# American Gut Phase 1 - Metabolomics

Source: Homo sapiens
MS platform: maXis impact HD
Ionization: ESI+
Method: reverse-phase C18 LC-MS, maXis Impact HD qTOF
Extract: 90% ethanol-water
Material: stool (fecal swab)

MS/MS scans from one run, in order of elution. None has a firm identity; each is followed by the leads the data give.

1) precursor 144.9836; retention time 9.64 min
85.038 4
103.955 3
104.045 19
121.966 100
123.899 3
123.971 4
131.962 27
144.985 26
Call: Best ion formula, uncertain: C5H2N2NaS+. A better scan would help confirm this. Some main peaks are unassigned, so the spectrum may be mixed.

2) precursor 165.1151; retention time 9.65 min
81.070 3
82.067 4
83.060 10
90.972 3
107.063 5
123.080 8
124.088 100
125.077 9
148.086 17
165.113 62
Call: No confident formula. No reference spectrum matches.

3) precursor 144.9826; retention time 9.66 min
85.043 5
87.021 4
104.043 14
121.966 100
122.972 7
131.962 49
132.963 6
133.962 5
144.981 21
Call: Reads as inorganic or metal-containing ion.

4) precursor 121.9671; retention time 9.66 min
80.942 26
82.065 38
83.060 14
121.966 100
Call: Reads as inorganic or metal-containing ion. A better scan would help confirm this.

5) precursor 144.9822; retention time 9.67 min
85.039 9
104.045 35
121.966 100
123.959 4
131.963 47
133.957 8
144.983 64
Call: Best ion formula, uncertain: C5H2N2NaS+. A better scan would help confirm this. Some main peaks are unassigned, so the spectrum may be mixed.

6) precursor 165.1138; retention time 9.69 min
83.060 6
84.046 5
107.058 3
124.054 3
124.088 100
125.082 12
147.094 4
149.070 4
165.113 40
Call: The ion is C8H13N4+. A better scan would help confirm this.

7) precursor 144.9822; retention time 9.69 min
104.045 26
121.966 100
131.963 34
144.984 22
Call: Best ion formula, uncertain: C5H2N2NaS+. A better scan would help confirm this. Some main peaks are unassigned, so the spectrum may be mixed.

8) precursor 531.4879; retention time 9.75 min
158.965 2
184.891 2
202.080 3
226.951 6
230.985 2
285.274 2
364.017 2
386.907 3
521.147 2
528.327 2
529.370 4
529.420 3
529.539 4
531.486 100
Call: Best ion formula, uncertain: C32H64N2NaO2+. Another ion of the same compound would help confirm this.

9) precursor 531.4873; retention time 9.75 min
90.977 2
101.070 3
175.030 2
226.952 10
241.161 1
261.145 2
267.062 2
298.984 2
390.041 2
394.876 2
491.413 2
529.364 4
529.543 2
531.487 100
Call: Best ion formula, uncertain: C32H64N2NaO2+. Another ion of the same compound would help confirm this.

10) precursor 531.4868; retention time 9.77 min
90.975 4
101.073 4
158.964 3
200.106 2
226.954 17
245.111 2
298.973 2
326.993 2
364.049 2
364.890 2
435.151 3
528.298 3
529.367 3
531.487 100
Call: Best ion formula, uncertain: C32H64N2NaO2+. Another ion of the same compound would help confirm this.

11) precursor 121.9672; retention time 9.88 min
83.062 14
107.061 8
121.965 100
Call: Reads as inorganic or metal-containing ion. A better scan would help confirm this.

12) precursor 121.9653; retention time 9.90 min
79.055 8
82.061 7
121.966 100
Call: Reads as inorganic or metal-containing ion. A better scan would help confirm this.

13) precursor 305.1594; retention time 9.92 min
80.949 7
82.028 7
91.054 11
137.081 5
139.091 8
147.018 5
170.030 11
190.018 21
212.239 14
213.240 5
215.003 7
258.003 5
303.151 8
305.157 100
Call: Fragments with one fitting formula: 91.054 C7H7+, 82.028 C4H4NO+. Commonly read as 91.054 (benzyl or tropylium), though other structures fit. No confident formula. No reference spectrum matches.

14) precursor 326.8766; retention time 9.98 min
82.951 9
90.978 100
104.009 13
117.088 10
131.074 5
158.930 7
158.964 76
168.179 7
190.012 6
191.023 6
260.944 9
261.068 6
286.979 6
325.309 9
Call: Probably not a sample metabolite as such: salt cluster ion, C2H4O4Cl2F3Na3K+. A better scan would help confirm this.

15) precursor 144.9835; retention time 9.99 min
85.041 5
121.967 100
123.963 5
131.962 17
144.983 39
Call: Reads as inorganic or metal-containing ion.

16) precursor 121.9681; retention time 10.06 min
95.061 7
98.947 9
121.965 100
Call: Reads as inorganic or metal-containing ion. A better scan would help confirm this.

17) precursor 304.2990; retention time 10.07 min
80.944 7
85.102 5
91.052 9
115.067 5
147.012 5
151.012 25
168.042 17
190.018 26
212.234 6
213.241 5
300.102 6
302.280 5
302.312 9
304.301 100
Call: Best ion formula, uncertain: C21H38N+.

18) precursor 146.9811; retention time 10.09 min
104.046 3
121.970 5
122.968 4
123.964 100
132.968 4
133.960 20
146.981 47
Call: Reads as inorganic or metal-containing ion.

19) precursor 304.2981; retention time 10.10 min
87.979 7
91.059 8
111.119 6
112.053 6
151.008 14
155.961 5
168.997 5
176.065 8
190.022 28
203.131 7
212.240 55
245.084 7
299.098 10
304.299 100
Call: Best ion formula, uncertain: C21H38N+. A better scan would help confirm this.

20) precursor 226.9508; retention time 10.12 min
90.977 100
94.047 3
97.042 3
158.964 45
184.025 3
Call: Reads as inorganic or metal-containing ion.

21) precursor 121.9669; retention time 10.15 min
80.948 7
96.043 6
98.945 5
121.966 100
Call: Reads as inorganic or metal-containing ion. A better scan would help confirm this.

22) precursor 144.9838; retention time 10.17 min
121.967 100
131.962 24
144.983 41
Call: Best ion formula, uncertain: C5H2N2NaS+. A better scan would help confirm this. Some main peaks are unassigned, so the spectrum may be mixed.

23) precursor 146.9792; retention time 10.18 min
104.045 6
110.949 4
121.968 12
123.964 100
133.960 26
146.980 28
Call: Reads as inorganic or metal-containing ion.

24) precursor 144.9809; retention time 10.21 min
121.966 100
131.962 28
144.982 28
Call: Reads as inorganic or metal-containing ion.

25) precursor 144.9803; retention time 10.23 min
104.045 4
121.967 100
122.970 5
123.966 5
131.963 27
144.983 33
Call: Reads as inorganic or metal-containing ion.

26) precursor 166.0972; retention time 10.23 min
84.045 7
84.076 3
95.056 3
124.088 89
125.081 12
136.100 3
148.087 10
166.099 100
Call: Ion C8H12N3O+, likely [M+H]+ of C8H11N3O; structure open. A better scan would help confirm this.
Peak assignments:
124.088 = C6H10N3+ (loss of C2H2O)
148.087 = C8H10N3+ (loss of H2O)
166.099 = C8H12N3O+ precursor
Chance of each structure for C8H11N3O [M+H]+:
N-(2,5-dimethylpyrimidin-4-yl)acetamide, CC(=O)Nc1nc(C)ncc1C (in silico) 0.08
CC(=O)Nc1cnc(C)nc1C (in silico) 0.04
CC(=O)Nc1nc(C)cnc1C (in silico) 0.03
none of these 0.85

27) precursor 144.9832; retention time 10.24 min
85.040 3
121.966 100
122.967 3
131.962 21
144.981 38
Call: Best ion formula, uncertain: C5H2N2NaS+. A better scan would help confirm this. Some main peaks are unassigned, so the spectrum may be mixed.

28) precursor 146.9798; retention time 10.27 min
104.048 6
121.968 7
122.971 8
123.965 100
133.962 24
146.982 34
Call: Reads as inorganic or metal-containing ion.

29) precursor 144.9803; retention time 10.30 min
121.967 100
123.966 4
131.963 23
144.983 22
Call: Reads as inorganic or metal-containing ion.
